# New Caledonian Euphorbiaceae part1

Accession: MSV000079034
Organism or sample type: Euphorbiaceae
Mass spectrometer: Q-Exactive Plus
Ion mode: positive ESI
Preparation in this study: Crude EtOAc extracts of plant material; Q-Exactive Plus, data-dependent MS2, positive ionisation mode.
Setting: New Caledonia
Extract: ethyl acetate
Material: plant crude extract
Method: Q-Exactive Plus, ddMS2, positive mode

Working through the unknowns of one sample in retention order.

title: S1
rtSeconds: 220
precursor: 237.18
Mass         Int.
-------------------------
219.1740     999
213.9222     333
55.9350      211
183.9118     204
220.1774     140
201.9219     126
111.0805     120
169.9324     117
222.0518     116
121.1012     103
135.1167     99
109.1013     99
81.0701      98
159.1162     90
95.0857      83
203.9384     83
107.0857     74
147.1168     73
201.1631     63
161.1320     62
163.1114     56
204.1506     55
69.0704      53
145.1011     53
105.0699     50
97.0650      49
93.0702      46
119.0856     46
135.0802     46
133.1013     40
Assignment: Unassigned.

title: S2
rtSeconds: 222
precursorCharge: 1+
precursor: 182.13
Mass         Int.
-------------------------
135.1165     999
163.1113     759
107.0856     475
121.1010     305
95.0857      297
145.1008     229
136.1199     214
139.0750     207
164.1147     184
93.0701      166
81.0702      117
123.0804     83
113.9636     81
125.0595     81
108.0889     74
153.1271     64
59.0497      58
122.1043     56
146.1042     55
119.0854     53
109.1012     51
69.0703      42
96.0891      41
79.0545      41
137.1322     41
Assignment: Small ions: 125.0595 C7H9O2+, 123.0804 C8H11O+, 109.1012 C8H13+, 107.0856 C8H11+, 95.0857 C7H11+, 93.0701 C7H9+, 81.0702 C6H9+, 59.0497 C3H7O+.

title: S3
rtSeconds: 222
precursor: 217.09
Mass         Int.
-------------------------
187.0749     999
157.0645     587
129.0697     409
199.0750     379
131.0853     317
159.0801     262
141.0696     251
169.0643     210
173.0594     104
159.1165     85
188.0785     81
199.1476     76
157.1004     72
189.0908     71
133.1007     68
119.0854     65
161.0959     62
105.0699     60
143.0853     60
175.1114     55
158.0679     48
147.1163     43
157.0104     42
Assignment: Small ions: 143.0853 C11H11+, 141.0696 C11H9+.

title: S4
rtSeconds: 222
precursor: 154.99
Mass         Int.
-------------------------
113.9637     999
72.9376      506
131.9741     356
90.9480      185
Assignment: Likely inorganic or metal-containing ion.

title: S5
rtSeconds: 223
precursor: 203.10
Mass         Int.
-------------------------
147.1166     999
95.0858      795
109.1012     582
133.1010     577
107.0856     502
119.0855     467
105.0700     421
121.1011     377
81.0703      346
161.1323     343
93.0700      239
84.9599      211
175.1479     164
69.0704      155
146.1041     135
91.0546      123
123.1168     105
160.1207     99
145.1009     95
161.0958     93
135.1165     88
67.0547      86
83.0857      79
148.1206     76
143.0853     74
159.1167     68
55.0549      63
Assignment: Unassigned.

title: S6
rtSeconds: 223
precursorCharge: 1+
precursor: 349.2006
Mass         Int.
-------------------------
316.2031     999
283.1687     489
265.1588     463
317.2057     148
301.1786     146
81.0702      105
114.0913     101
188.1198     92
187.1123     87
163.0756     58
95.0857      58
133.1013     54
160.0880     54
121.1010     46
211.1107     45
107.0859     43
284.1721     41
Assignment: Small ions: 114.0913 C6H12NO+, 95.0857 C7H11+, 81.0702 C6H9+.

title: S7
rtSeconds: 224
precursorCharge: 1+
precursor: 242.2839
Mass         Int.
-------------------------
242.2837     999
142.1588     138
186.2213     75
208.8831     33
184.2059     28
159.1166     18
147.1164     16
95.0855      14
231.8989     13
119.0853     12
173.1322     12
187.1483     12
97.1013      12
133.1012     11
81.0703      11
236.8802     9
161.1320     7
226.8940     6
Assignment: Small ions: 142.1588 C9H20N+.

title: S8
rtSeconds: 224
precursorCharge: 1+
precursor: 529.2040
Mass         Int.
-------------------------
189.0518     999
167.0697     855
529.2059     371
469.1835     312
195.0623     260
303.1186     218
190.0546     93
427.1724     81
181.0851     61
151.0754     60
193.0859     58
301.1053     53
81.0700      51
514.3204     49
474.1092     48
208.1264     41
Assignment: Small ions: 81.0700 C6H9+.

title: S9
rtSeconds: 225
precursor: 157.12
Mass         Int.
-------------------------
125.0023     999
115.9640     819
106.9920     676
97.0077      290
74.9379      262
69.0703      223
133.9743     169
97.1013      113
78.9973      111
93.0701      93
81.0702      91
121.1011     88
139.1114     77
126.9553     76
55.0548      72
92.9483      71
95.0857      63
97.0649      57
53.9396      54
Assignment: Small ions: 97.0649 C6H9O+, 81.0702 C6H9+.

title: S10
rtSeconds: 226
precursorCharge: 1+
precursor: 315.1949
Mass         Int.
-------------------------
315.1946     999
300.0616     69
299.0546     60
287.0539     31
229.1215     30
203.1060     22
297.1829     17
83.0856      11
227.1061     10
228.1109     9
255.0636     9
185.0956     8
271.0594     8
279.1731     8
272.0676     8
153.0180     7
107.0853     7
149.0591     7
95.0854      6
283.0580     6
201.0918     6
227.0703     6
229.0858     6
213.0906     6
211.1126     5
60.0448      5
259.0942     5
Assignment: Small ions: 107.0853 C8H11+, 95.0854 C7H11+, 83.0856 C6H11+, 60.0448 C2H6NO+.

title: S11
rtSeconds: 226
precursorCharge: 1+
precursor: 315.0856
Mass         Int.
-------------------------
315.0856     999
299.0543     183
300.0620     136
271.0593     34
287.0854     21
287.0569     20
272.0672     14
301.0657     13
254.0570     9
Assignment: Unknown.

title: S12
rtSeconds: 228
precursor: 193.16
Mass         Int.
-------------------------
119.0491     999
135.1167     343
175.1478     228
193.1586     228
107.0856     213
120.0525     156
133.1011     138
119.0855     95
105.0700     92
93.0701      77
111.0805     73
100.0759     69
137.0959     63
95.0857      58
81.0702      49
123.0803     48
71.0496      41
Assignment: Small ions: 137.0959 C9H13O+, 119.0855 C9H11+, 111.0805 C7H11O+, 107.0856 C8H11+, 105.0700 C8H9+, 95.0857 C7H11+, 93.0701 C7H9+.

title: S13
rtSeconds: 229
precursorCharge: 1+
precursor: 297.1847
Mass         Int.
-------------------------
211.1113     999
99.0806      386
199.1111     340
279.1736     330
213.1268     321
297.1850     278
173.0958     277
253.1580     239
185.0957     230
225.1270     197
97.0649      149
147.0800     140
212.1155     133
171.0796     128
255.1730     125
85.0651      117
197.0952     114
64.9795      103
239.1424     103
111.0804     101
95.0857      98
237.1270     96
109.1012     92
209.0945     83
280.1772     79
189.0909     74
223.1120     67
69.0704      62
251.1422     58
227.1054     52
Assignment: Small ions: 111.0804 C7H11O+, 109.1012 C8H13+, 99.0806 C6H11O+, 97.0649 C6H9O+, 95.0857 C7H11+, 85.0651 C5H9O+, 69.0704 C5H9+.

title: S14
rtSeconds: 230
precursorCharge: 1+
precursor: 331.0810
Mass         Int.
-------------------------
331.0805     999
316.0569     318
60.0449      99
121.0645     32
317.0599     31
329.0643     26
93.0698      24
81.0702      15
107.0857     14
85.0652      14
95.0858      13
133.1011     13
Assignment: Small ions: 121.0645 C8H9O+, 93.0698 C7H9+, 60.0449 C2H6NO+.

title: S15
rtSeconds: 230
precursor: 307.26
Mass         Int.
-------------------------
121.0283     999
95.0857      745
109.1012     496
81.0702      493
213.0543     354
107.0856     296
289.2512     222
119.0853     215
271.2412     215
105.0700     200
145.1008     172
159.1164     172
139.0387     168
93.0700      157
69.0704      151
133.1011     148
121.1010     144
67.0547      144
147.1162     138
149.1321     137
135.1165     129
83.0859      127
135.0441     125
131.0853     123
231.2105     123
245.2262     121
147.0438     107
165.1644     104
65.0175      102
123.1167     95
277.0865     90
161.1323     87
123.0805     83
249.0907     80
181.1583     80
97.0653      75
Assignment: Small ions: 107.0856 C8H11+, 105.0700 C8H9+, 97.0653 C6H9O+, 95.0857 C7H11+, 93.0700 C7H9+, 83.0859 C6H11+, 81.0702 C6H9+, 69.0704 C5H9+, 67.0547 C5H7+.

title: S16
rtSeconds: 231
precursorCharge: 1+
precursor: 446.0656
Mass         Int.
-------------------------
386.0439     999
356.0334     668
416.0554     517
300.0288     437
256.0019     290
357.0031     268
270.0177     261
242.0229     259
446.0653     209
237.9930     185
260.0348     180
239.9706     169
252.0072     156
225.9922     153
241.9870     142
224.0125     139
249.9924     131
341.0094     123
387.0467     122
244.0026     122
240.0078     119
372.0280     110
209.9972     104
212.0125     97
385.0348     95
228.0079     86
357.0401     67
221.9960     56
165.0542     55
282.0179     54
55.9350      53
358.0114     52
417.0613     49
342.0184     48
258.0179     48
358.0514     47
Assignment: Likely metal adduct ion.
